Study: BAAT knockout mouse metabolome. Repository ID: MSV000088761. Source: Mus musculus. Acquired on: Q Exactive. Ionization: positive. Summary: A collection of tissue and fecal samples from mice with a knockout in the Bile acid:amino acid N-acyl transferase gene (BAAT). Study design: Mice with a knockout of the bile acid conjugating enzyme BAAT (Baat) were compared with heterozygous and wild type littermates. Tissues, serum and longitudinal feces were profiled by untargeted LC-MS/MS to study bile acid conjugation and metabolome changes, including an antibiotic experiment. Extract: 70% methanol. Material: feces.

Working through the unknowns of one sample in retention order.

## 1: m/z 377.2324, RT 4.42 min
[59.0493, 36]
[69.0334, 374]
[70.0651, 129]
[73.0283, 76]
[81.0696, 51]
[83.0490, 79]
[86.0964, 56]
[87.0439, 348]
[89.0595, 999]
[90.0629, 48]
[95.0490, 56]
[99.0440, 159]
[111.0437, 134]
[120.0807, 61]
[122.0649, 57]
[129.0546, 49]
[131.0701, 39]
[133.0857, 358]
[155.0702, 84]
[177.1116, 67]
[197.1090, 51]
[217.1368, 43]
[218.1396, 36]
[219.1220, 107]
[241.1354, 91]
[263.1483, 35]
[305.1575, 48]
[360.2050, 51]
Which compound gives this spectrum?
Fragments with one fitting formula: 155.0702 C8H11O3+, 133.0857 C6H13O3+, 120.0807 C8H10N+, 111.0437 C6H7O2+, 99.0440 C5H7O2+, 95.0490 C6H7O+, 89.0595 C4H9O2+, 87.0439 C4H7O2+, 86.0964 C5H12N+, 83.0490 C5H7O+, 81.0696 C6H9+, 73.0283 C3H5O2+, 70.0651 C4H8N+, 69.0334 C4H5O+. Possible markers: 133.0857 (polyethylene glycol unit), 89.0595 (polyethylene glycol unit).

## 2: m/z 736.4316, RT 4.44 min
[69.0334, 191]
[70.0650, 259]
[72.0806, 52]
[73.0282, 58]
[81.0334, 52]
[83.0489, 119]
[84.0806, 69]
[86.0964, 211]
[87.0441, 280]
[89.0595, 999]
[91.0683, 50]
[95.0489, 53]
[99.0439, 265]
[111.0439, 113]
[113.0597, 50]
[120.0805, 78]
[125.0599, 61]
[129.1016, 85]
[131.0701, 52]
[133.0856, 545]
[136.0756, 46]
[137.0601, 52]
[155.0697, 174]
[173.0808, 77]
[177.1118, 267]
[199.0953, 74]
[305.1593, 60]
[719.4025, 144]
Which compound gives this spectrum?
Best ion formula, uncertain: C32H66NO17+.
Fragment ions: 719.4025 = C32H63O17+ loss of NH3 | 305.1593 = C14H25O7+ | 199.0953 = C10H15O4+ | 177.1118 = C8H17O4+ | 173.0808 = C8H13O4+ | 155.0697 = C8H11O3+ | 137.0601 = C8H9O2+ | 133.0856 = C6H13O3+ | 131.0701 = C6H11O3+ | 125.0599 = C7H9O2+ | 113.0597 = C6H9O2+ | 111.0439 = C6H7O2+ | 99.0439 = C5H7O2+ | 95.0489 = C6H7O+ | 89.0595 = C4H9O2+ | 87.0441 = C4H7O2+ | 83.0489 = C5H7O+ | 81.0334 = C5H5O+ | 73.0282 = C3H5O2+ | 69.0334 = C4H5O+

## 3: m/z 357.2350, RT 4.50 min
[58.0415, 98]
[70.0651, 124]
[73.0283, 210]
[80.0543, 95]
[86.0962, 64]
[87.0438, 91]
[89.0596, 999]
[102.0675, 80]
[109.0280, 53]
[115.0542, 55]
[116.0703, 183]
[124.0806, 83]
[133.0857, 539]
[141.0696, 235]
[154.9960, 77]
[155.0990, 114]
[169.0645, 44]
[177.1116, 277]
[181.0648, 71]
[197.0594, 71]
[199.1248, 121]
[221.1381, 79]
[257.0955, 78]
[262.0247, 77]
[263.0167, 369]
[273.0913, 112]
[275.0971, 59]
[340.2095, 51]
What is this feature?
Fragments with one fitting formula: 141.0696 C11H9+, 133.0857 C6H13O3+, 116.0703 C5H10NO2+, 115.0542 C9H7+, 109.0280 C6H5O2+, 89.0596 C4H9O2+, 87.0438 C4H7O2+, 86.0962 C5H12N+, 73.0283 C3H5O2+, 70.0651 C4H8N+. Possible markers: 133.0857 (polyethylene glycol unit), 89.0596 (polyethylene glycol unit).

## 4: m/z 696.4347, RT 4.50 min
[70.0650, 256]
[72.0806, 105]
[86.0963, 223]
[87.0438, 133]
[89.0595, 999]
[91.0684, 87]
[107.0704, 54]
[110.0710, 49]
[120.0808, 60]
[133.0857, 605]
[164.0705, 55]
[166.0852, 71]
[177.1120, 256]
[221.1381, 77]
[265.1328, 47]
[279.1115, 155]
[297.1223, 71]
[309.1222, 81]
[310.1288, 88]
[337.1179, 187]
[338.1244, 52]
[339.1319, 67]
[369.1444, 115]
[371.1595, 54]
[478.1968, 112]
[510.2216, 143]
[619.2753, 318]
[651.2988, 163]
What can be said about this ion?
Best ion formula, uncertain: C30H66NO16+.
Fragment ions: 310.1288 = C15H20NO6+ | 221.1381 = C10H21O5+ | 177.1120 = C8H17O4+ | 166.0852 = C9H12NO2+ | 164.0705 = C9H10NO2+ | 133.0857 = C6H13O3+ | 107.0704 = C4H11O3+ | 89.0595 = C4H9O2+ | 87.0438 = C4H7O2+

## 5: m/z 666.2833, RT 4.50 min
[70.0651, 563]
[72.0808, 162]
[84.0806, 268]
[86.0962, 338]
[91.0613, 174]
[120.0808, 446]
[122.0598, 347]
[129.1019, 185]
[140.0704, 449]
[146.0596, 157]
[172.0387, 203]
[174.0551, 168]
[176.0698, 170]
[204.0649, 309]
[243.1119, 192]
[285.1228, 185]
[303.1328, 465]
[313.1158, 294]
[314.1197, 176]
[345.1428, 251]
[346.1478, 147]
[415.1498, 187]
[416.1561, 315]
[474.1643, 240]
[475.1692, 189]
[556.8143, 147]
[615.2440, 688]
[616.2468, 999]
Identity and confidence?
C34H41N4O10+; most likely C34H40N4O10 as [M+H]+. No structure assigned. What was isolated is the M+1 isotope of that ion.

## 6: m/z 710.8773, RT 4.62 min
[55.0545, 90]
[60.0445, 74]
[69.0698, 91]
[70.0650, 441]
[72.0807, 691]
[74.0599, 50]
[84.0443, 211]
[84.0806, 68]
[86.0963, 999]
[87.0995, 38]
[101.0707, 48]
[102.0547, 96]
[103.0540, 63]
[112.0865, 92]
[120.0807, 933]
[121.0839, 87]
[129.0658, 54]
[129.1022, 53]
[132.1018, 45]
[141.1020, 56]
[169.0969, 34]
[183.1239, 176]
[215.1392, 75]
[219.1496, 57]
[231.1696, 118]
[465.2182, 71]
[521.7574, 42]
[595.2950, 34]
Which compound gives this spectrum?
Fragments with one fitting formula: 141.1020 C7H13N2O+, 129.1022 C6H13N2O+, 129.0658 C5H9N2O2+, 120.0807 C8H10N+, 112.0865 C5H10N3+, 103.0540 C8H7+, 102.0547 C4H8NO2+, 86.0963 C5H12N+, 84.0806 C5H10N+, 84.0443 C4H6NO+, 74.0599 C3H8NO+, 72.0807 C4H10N+, 70.0650 C4H8N+, 69.0698 C5H9+, 60.0445 C2H6NO+, 55.0545 C4H7+. Possible markers: 120.0807 (phenylalanine immonium), 86.0963 (leucine or isoleucine immonium), 84.0443 (glutamate or glutamine fragment).

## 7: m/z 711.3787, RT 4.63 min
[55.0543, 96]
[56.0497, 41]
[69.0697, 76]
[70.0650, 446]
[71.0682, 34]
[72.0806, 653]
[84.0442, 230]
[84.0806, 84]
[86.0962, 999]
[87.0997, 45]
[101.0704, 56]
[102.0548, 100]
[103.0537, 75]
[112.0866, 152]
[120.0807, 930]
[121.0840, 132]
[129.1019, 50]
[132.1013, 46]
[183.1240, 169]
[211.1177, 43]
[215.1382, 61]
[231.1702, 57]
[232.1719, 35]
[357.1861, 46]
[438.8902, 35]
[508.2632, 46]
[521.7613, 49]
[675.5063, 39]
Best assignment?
Fragments with one fitting formula: 120.0807 C8H10N+, 112.0866 C5H10N3+, 103.0537 C8H7+, 102.0548 C4H8NO2+, 101.0704 C4H9N2O+, 86.0962 C5H12N+, 84.0806 C5H10N+, 84.0442 C4H6NO+, 72.0806 C4H10N+, 70.0650 C4H8N+, 69.0697 C5H9+, 55.0543 C4H7+. Possible markers: 120.0807 (phenylalanine immonium), 86.0962 (leucine or isoleucine immonium), 84.0442 (glutamate or glutamine fragment).

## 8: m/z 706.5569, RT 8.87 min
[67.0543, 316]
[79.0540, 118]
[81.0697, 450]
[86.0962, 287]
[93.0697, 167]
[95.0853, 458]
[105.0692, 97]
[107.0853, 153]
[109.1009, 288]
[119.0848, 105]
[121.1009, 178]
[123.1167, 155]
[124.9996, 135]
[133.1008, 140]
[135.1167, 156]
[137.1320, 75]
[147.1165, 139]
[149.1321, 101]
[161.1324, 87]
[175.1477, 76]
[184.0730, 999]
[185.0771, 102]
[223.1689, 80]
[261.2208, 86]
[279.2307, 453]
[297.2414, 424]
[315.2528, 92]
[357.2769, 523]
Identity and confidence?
Fragments with one fitting formula: 161.1324 C12H17+, 149.1321 C11H17+, 147.1165 C11H15+, 137.1320 C10H17+, 135.1167 C10H15+, 133.1008 C10H13+, 123.1167 C9H15+, 121.1009 C9H13+, 119.0848 C9H11+, 109.1009 C8H13+, 107.0853 C8H11+, 105.0692 C8H9+, 95.0853 C7H11+, 93.0697 C7H9+, 86.0962 C5H12N+, 81.0697 C6H9+, 79.0540 C6H7+, 67.0543 C5H7+.

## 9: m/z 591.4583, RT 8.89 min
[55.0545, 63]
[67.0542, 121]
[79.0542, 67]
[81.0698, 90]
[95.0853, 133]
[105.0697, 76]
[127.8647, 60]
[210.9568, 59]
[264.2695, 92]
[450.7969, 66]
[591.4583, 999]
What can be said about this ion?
Best ion formula, uncertain: C34H64NaO6+. This scan alone may not settle the call.
Fragment ions: 591.4583 = C34H64NaO6+ precursor | 105.0697 = C8H9+ | 95.0853 = C7H11+ | 81.0698 = C6H9+ | 79.0542 = C6H7+ | 67.0542 = C5H7+ | 55.0545 = C4H7+
